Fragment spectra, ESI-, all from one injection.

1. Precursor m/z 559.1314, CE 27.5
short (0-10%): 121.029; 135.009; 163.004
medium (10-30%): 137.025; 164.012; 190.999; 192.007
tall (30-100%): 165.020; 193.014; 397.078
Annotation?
Likely formula C23H28O16 ([M-H]-, ion C23H27O16-).
Peak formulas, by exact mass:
- 121.029: C7H5O2-
- 137.025: C7H5O3-
- 165.020: C8H5O4-
- 193.014: C9H5O5-
- 397.078: C17H17O11-

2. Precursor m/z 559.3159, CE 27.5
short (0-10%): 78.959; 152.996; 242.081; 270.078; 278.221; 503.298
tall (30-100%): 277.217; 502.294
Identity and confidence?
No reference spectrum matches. Candidate ion formulas, none certain: C27H48N2O8P- (score 0.10, explains 78%).

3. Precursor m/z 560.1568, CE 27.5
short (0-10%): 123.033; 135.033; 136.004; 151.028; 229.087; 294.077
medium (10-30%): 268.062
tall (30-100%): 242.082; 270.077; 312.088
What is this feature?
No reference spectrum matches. Candidate ion formulas, none certain: C30H26NO10- (score 0.82, explains 100%). If right, neutral C30H27NO10, [M-H]-. If C30H26NO10-: fragment formulas: 312.088 C17H14NO5-, 294.077 C17H12NO4-, 270.077 C15H12NO4-, 268.062 C15H10NO4-, 242.082 C14H12NO3-, 229.087 C14H13O3-.

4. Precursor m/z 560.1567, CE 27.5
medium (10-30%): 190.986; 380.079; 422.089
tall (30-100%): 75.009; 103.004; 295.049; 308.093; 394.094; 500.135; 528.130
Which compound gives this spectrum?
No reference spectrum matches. Formula: undetermined. Precursor loses CH4O to 528.130, C2H4O2 to 500.135. Small ions: 103.004 C3H3O4-, 75.009 C2H3O3-.

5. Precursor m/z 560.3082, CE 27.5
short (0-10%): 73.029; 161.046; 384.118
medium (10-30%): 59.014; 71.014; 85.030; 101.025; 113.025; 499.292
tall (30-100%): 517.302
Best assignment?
Ion formula probably C27H46NO11-.
Peak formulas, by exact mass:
- 59.014: C2H3O2-
- 71.014: C3H3O2-
- 73.029: C3H5O2-
- 85.030: C4H5O2-
- 101.025: C4H5O3-
- 113.025: C5H5O3-
- 161.046: C6H9O5-
- 499.292: C26H43O9- loss of CH3NO2
- 517.302: C26H45O10- loss of HNCO

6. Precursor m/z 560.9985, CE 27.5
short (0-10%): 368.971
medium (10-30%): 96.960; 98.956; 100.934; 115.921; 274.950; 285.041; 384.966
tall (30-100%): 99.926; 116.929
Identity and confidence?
Likely inorganic or metal-containing ion.

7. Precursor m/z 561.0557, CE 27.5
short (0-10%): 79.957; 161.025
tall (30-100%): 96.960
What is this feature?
Likely inorganic or metal-containing ion.

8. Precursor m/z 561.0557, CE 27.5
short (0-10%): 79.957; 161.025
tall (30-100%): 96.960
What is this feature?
Likely inorganic or metal-containing ion.

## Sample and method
Source given for the study: Scutellaria barbata
Acquired on: Q Exactive
Project: Reference metabolome of Scutellaria barbata, several tissues, redundant spectra removed
